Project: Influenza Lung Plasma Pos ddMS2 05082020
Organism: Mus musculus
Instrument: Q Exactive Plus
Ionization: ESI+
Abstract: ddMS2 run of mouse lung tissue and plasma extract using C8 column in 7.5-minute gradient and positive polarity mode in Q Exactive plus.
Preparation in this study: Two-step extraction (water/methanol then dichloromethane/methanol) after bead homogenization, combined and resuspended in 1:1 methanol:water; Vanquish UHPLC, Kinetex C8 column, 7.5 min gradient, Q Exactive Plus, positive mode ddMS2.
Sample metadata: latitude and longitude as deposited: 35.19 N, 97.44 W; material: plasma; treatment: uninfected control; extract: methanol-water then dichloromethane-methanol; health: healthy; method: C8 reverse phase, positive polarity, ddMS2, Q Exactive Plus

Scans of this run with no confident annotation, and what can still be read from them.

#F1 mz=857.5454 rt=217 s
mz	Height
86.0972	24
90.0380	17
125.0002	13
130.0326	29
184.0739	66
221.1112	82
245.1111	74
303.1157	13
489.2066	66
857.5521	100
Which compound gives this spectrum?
Fragments with one fitting formula: 86.0972 C5H12N+.

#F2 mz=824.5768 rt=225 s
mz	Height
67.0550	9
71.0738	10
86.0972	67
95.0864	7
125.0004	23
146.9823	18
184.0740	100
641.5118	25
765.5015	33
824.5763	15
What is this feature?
Tentatively the lipid PC 38:5;O (C46H82NO9P, [M+H]+). This scan alone may not settle the call. Confidence 0.63.
Assigned peaks: m/z 67.0550 C5H7+; m/z 86.0972 C5H12N+; m/z 95.0864 C7H11+; m/z 125.0004 C2H6O4P+; m/z 184.0740 C5H15NO4P+; m/z 824.5763 C46H83NO9P+ (precursor)

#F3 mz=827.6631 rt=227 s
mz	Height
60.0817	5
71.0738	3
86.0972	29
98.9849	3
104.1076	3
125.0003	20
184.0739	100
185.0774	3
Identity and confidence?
Fragments with one fitting formula: 86.0972 C5H12N+, 60.0817 C3H10N+.

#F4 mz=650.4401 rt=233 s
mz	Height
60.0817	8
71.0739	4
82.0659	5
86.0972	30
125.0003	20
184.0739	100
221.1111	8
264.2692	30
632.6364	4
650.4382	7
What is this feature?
Tentatively the lipid PC 25:1;O (C33H65NO9P, [M]+). Confidence 0.68.
Assigned peaks: m/z 60.0817 C3H10N+; m/z 82.0659 C5H8N+; m/z 86.0972 C5H12N+; m/z 125.0003 C2H6O4P+; m/z 184.0739 C5H15NO4P+; m/z 264.2692 C18H34N+; m/z 650.4382 C33H65NO9P+ (precursor)

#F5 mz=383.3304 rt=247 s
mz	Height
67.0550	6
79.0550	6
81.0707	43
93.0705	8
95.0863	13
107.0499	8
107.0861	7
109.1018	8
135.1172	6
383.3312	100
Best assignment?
[M+H]+ of C27H42O; a weak lead is 3,5-cholestadien-7-one, CC(C)CCCC(C)C1CCC2C3C(=O)C=C4C=CCCC4(C)C3CCC12C or something close to it. Likely class: Steroids and steroid derivatives. Confidence 0.51.
Assigned peaks: m/z 67.0550 C5H7+; m/z 79.0550 C6H7+; m/z 81.0707 C6H9+; m/z 93.0705 C7H9+; m/z 95.0863 C7H11+; m/z 107.0499 C7H7O+; m/z 107.0861 C8H11+; m/z 109.1018 C8H13+; m/z 135.1172 C10H15+; m/z 383.3312 C27H43O+ (precursor)
Ranked candidates for C27H42O [M+H]+: 3,5-cholestadien-7-one, CC(C)CCCC(C)C1CCC2C3C(=O)C=C4C=CCCC4(C)C3CCC12C: 23%; CC(C)CCCC(C)C1CCC2C3=CC=C4CC(=O)CCC4(C)C3CCC21C: 20%; CC(C)CCCC(C)C1CCC2C3=CC(=O)C4CC=CCC4(C)C3CCC21C: 6%; not listed: 51%

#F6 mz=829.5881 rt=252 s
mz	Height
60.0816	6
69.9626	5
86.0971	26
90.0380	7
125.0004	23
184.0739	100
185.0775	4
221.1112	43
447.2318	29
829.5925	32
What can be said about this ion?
Fragments with one fitting formula: 86.0971 C5H12N+, 60.0816 C3H10N+.

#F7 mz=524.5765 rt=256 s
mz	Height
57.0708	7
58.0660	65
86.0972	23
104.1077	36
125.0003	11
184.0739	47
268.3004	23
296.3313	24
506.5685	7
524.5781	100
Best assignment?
Neutral losses: H2O to 506.5685. Fragments with one fitting formula: 104.1077 C5H14NO+, 86.0972 C5H12N+, 58.0660 C3H8N+, 57.0708 C4H9+.

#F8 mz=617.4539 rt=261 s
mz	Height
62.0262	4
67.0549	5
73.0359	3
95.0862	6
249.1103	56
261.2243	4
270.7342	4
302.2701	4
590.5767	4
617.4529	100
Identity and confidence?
Candidate ion formulas, none certain: C36H61N2O6+ (score 0.09, explains 60%). Fragments with one fitting formula: 95.0862 C7H11+, 67.0549 C5H7+.

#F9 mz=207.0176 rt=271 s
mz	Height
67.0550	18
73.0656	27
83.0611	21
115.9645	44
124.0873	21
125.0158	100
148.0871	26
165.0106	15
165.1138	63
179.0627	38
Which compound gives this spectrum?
Fragments with one fitting formula: 83.0611 C4H7N2+.

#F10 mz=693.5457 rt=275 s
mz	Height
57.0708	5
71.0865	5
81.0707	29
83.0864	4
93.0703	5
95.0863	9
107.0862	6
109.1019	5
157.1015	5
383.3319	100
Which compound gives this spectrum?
Candidate ion formulas, none certain: C45H73O5+ (score 0.69, explains 87%). Top candidate: [M+H]+ of C45H72O5. Assuming C45H73O5+: peaks explained: 383.3319 C27H43O+, 157.1015 C12H13+, 109.1019 C8H13+, 107.0862 C8H11+, 95.0863 C7H11+, 93.0703 C7H9+, 83.0864 C6H11+, 81.0707 C6H9+, 71.0865 C5H11+, 57.0708 C4H9+.

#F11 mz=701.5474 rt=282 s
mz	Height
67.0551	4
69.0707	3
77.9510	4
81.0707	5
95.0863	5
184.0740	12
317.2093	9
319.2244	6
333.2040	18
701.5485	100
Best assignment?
Fragments with one fitting formula: 95.0863 C7H11+, 81.0707 C6H9+, 69.0707 C5H9+, 67.0551 C5H7+.

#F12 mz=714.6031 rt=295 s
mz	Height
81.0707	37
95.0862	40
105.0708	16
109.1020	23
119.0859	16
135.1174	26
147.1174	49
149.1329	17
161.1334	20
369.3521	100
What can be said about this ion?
Fragments with one fitting formula: 161.1334 C12H17+, 149.1329 C11H17+, 147.1174 C11H15+, 135.1174 C10H15+, 119.0859 C9H11+, 109.1020 C8H13+, 105.0708 C8H9+, 95.0862 C7H11+, 81.0707 C6H9+.

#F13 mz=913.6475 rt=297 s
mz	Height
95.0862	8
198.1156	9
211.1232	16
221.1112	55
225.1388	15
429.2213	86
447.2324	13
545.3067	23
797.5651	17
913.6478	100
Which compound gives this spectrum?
Fragments with one fitting formula: 95.0862 C7H11+.

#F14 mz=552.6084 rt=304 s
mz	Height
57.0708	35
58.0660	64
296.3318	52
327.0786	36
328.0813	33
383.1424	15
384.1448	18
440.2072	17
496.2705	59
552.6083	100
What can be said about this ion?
Best ion formula, uncertain: C37H78NO+.

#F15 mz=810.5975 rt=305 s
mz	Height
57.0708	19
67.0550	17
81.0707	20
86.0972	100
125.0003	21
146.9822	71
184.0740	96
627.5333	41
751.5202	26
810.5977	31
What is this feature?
Ion C46H85NO8P+, likely [M+H]+ of C46H84NO8P; structure open. This scan alone may not settle the call. Confidence 0.74.
Assigned peaks: m/z 57.0708 C4H9+; m/z 67.0550 C5H7+; m/z 81.0707 C6H9+; m/z 86.0972 C5H12N+; m/z 125.0003 C2H6O4P+; m/z 184.0740 C5H15NO4P+; m/z 810.5977 C46H85NO8P+ (precursor)

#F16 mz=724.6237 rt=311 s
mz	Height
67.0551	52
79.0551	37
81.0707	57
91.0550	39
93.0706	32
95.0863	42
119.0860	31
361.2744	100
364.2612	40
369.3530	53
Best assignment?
Candidate ion formulas, none certain: C47H82NO4+ (score 0.87, explains 94%). Assuming C47H82NO4+: fragments: 369.3530 C27H45+, 361.2744 C23H37O3+, 119.0860 C9H11+, 95.0863 C7H11+, 93.0706 C7H9+, 91.0550 C7H7+, 81.0707 C6H9+, 79.0551 C6H7+, 67.0551 C5H7+.

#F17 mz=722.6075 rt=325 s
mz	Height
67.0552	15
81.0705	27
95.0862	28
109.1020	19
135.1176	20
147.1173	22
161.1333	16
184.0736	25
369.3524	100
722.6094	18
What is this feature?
Candidate ion formulas, none certain: C47H80NO4+ (score 0.82, explains 100%). Assuming C47H80NO4+: fragment formulas: 369.3524 C27H45+, 161.1333 C12H17+, 147.1173 C11H15+, 135.1176 C10H15+, 109.1020 C8H13+, 95.0862 C7H11+, 81.0705 C6H9+, 67.0552 C5H7+.

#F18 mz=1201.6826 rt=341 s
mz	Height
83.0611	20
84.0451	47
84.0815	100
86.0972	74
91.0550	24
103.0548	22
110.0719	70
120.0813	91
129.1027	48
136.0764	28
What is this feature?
Fragments with one fitting formula: 136.0764 C8H10NO+, 120.0813 C8H10N+, 110.0719 C5H8N3+, 103.0548 C8H7+, 91.0550 C7H7+, 86.0972 C5H12N+, 84.0815 C5H10N+, 84.0451 C4H6NO+, 83.0611 C4H7N2+.

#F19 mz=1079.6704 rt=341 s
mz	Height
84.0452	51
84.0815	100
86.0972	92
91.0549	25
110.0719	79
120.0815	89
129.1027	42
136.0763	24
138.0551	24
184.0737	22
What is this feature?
Fragments with one fitting formula: 136.0763 C8H10NO+, 120.0815 C8H10N+, 110.0719 C5H8N3+, 91.0549 C7H7+, 86.0972 C5H12N+, 84.0815 C5H10N+, 84.0452 C4H6NO+.

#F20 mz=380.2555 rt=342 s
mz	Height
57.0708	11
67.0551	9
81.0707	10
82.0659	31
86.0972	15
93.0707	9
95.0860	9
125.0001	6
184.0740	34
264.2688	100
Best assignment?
Tentatively the lipid SPBP 18:1;O2 (C18H38NO5P, [M+H]+). Some main peaks are unassigned, so the spectrum may be mixed.

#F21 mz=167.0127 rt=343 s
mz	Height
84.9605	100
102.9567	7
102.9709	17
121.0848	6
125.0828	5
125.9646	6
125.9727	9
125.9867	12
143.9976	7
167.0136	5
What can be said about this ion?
Reads as inorganic or metal-containing ion. Confidence 0.80.

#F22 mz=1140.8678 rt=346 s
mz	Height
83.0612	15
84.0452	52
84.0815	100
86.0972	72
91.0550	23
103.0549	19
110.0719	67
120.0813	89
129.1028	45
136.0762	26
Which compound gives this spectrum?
Fragments with one fitting formula: 129.1028 C6H13N2O+, 120.0813 C8H10N+, 110.0719 C5H8N3+, 103.0549 C8H7+, 91.0550 C7H7+, 86.0972 C5H12N+, 84.0815 C5H10N+, 84.0452 C4H6NO+, 83.0612 C4H7N2+.

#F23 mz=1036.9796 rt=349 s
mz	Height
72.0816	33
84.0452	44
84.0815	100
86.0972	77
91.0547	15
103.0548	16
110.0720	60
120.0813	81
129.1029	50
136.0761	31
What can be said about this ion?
Fragments with one fitting formula: 129.1029 C6H13N2O+, 120.0813 C8H10N+, 110.0720 C5H8N3+, 103.0548 C8H7+, 91.0547 C7H7+, 86.0972 C5H12N+, 84.0815 C5H10N+, 84.0452 C4H6NO+, 72.0816 C4H10N+.

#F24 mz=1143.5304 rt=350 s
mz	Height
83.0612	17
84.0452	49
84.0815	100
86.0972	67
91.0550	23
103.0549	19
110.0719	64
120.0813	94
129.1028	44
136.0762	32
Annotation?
Fragments with one fitting formula: 136.0762 C8H10NO+, 129.1028 C6H13N2O+, 120.0813 C8H10N+, 110.0719 C5H8N3+, 103.0549 C8H7+, 91.0550 C7H7+, 86.0972 C5H12N+, 84.0815 C5H10N+, 84.0452 C4H6NO+, 83.0612 C4H7N2+.

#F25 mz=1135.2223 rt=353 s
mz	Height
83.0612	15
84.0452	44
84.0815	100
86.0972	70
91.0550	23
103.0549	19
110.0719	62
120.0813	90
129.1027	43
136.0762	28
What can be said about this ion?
Fragments with one fitting formula: 120.0813 C8H10N+, 110.0719 C5H8N3+, 103.0549 C8H7+, 91.0550 C7H7+, 86.0972 C5H12N+, 84.0815 C5H10N+, 84.0452 C4H6NO+, 83.0612 C4H7N2+.

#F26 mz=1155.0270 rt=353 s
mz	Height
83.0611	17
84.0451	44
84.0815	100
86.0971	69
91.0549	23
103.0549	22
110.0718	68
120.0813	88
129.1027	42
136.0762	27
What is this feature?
Fragments with one fitting formula: 120.0813 C8H10N+, 110.0718 C5H8N3+, 103.0549 C8H7+, 91.0549 C7H7+, 86.0971 C5H12N+, 84.0815 C5H10N+, 84.0451 C4H6NO+, 83.0611 C4H7N2+.

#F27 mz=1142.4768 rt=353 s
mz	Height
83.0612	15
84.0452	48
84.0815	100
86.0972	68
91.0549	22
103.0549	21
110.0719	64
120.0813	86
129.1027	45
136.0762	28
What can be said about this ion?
Fragments with one fitting formula: 136.0762 C8H10NO+, 120.0813 C8H10N+, 110.0719 C5H8N3+, 103.0549 C8H7+, 91.0549 C7H7+, 86.0972 C5H12N+, 84.0815 C5H10N+, 84.0452 C4H6NO+, 83.0612 C4H7N2+.

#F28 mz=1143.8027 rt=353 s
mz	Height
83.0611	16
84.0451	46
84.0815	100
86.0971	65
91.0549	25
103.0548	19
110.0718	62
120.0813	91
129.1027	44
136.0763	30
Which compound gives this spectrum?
Fragments with one fitting formula: 136.0763 C8H10NO+, 120.0813 C8H10N+, 110.0718 C5H8N3+, 103.0548 C8H7+, 91.0549 C7H7+, 86.0971 C5H12N+, 84.0815 C5H10N+, 84.0451 C4H6NO+, 83.0611 C4H7N2+.

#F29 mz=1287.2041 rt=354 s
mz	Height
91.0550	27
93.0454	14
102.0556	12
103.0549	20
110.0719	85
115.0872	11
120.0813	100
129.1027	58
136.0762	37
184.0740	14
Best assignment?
Fragments with one fitting formula: 120.0813 C8H10N+, 115.0872 C5H11N2O+, 110.0719 C5H8N3+, 103.0549 C8H7+, 102.0556 C4H8NO2+, 93.0454 C5H5N2+, 91.0550 C7H7+.

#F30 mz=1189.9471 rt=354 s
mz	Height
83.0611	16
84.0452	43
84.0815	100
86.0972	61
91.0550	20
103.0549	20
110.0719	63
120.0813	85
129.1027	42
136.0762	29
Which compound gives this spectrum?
Fragments with one fitting formula: 136.0762 C8H10NO+, 120.0813 C8H10N+, 110.0719 C5H8N3+, 103.0549 C8H7+, 91.0550 C7H7+, 86.0972 C5H12N+, 84.0815 C5H10N+, 84.0452 C4H6NO+, 83.0611 C4H7N2+.

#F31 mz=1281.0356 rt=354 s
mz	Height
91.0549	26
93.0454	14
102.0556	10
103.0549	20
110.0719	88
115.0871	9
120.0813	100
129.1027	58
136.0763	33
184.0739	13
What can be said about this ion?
Fragments with one fitting formula: 136.0763 C8H10NO+, 120.0813 C8H10N+, 115.0871 C5H11N2O+, 110.0719 C5H8N3+, 103.0549 C8H7+, 102.0556 C4H8NO2+, 93.0454 C5H5N2+, 91.0549 C7H7+.

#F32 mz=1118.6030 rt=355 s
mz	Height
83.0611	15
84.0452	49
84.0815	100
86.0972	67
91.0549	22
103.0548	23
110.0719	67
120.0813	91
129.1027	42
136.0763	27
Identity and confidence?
Fragments with one fitting formula: 136.0763 C8H10NO+, 120.0813 C8H10N+, 110.0719 C5H8N3+, 103.0548 C8H7+, 91.0549 C7H7+, 86.0972 C5H12N+, 84.0815 C5H10N+, 84.0452 C4H6NO+, 83.0611 C4H7N2+.

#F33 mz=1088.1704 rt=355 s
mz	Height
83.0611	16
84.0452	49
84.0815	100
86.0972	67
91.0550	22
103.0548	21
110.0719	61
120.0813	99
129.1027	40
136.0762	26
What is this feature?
Fragments with one fitting formula: 136.0762 C8H10NO+, 120.0813 C8H10N+, 110.0719 C5H8N3+, 103.0548 C8H7+, 91.0550 C7H7+, 86.0972 C5H12N+, 84.0815 C5H10N+, 84.0452 C4H6NO+, 83.0611 C4H7N2+.

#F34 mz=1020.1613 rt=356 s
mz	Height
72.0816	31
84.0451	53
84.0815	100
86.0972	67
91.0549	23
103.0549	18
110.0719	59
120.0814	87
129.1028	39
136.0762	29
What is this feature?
Fragments with one fitting formula: 129.1028 C6H13N2O+, 120.0814 C8H10N+, 110.0719 C5H8N3+, 103.0549 C8H7+, 91.0549 C7H7+, 86.0972 C5H12N+, 84.0815 C5H10N+, 84.0451 C4H6NO+, 72.0816 C4H10N+.
